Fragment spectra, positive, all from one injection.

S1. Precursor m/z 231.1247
> 86.097 (85)
> 120.949 (198)
> 138.960 (98)
> 148.088 (247) C8H10N3+ (loss of C4H5NO)
> 149.071 (173) C8H9N2O+ (loss of C4H6N2)
> 149.083 (99) C7H9N4+ (loss of C5H6O)
> 150.067 (229) C7H8N3O+ (loss of C5H7N)
> 150.078 (88)
> 167.963 (371)
> 174.103 (187) C10H12N3+ (loss of C2H3NO)
> 174.128 (177)
> 189.114 (235) C10H13N4+ (loss of C2H2O)
> 190.099 (417) C10H12N3O+ (loss of C2H3N)
> 190.109 (283)
> 191.082 (91)
> 191.093 (542) C9H11N4O+ (loss of C3H4)
> 192.077 (86)
> 231.124 (1000) precursor
Assignment: Best ion formula, uncertain: C12H15N4O+. The call may need more than this one scan. tR 6.1 min.

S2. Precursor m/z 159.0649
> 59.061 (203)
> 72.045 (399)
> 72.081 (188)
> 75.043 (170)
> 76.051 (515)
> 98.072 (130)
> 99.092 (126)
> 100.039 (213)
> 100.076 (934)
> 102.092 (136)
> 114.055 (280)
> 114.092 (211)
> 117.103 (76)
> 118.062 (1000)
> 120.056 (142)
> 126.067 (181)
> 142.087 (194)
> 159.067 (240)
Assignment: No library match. No formula scored well. By mass alone: 126.067 C5H8N3O+, 120.056 C6H6N3+, 114.055 C5H8NO2+, 100.039 C4H6NO2+, 98.072 C4H8N3+. tR 6.1 min.

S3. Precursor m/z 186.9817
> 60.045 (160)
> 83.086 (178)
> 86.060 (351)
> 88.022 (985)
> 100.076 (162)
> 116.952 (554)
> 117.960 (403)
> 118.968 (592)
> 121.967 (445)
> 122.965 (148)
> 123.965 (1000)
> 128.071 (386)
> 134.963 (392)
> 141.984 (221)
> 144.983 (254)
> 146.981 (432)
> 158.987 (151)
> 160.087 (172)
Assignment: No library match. No formula scored well. Mass differences fit CO to 158.987, CH2O2 + H2O to 122.965. tR 6.1 min.

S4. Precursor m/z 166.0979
> 84.045 (50) C4H6NO+ (loss of C4H6N2)
> 98.048 (183)
> 109.076 (62) C6H9N2+ (loss of C2H3NO)
> 124.087 (178) C6H10N3+ (loss of C2H2O)
> 125.083 (1000)
> 126.056 (74)
> 126.067 (493) C5H8N3O+ (loss of C3H4)
> 126.078 (65)
> 126.086 (63)
> 127.051 (110)
> 127.062 (101)
> 127.087 (49) C6H11N2O+ (loss of C2HN)
> 136.088 (45) C7H10N3+ (loss of CH2O)
> 137.096 (67)
> 139.075 (144) C6H9N3O+•
> 149.071 (117) C8H9N2O+ (loss of NH3)
> 150.067 (176) C7H8N3O+ (loss of CH4)
> 166.098 (97) precursor
Assignment: The ion is C8H12N3O+. This scan alone may not settle the call. tR 6.2 min.

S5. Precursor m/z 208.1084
> 84.960 (527)
> 117.960 (385)
> 124.087 (259) C6H10N3+ (loss of C4H4O2)
> 125.072 (207) C6H9N2O+ (loss of C4H5NO)
> 126.067 (242) C5H8N3O+ (loss of C5H6O)
> 143.997 (161)
> 148.088 (223) C8H10N3+ (loss of C2H4O2)
> 149.071 (1000) C8H9N2O+ (loss of C2H5NO)
> 150.067 (358) C7H8N3O+ (loss of C3H6O)
> 150.103 (808) C8H12N3+ (loss of C2H2O2)
> 165.114 (747)
> 166.098 (805) C8H12N3O+ (loss of C2H2O)
> 167.082 (279) C8H11N2O2+ (loss of C2H3N)
> 167.093 (475)
> 168.077 (299) C7H10N3O2+ (loss of C3H4)
> 192.078 (175) C9H10N3O2+ (loss of CH4)
> 192.114 (178)
> 208.109 (388) precursor
Assignment: Best ion formula, uncertain: C10H14N3O2+. The call may need more than this one scan. tR 6.2 min.

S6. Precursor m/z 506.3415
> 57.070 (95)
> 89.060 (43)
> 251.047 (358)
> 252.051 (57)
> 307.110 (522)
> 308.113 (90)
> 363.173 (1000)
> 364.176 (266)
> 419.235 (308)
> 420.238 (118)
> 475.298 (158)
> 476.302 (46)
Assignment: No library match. Formula candidates: C29H49NO4P+ (69% of fragment height). The first would be C29H48NO4P as [M+H]+. Under C29H49NO4P+: main product ions: 475.298 C28H44O4P+, 419.235 C24H36O4P+, 363.173 C20H28O4P+, 307.110 C16H20O4P+, 251.047 C12H12O4P+, 57.070 C4H9+. Mass differences fit CH5N to 475.298. tR 6.2 min.

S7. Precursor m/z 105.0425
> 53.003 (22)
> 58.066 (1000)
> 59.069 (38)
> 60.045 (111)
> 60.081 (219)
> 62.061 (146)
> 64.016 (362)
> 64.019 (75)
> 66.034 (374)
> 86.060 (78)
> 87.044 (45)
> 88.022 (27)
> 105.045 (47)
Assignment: The ion is C4H6N2Na+. This ion alone may not settle the call. tR 6.2 min.

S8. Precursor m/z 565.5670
> 71.061 (36)
> 281.296 (334) C18H37N2+
> 282.280 (1000) C18H36NO+
> 283.283 (237)
> 299.306 (245) C18H39N2O+
> 300.310 (45)
> 309.327 (311) C20H41N2+
> 310.311 (992) C20H40NO+
> 311.314 (232)
> 327.338 (207) C20H43N2O+
> 328.341 (54)
> 565.567 (88) precursor
Assignment: Likely N-[2-(hexadecanoylamino)ethyl]octadecanamide, CCCCCCCCCCCCCCCCCC(=O)NCCNC(=O)CCCCCCCCCCCCCCC or a close isomer (C36H72N2O2, [M+H]+). Likely class: Fatty Acyls. tR 6.2 min.
Possible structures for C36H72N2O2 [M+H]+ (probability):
  0.73 N-[2-(hexadecanoylamino)ethyl]octadecanamide, CCCCCCCCCCCCCCCCCC(=O)NCCNC(=O)CCCCCCCCCCCCCCC
  0.27 other

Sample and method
Mass spectrometer: Q Exactive
Run type: blank
Method: blank injection
Title: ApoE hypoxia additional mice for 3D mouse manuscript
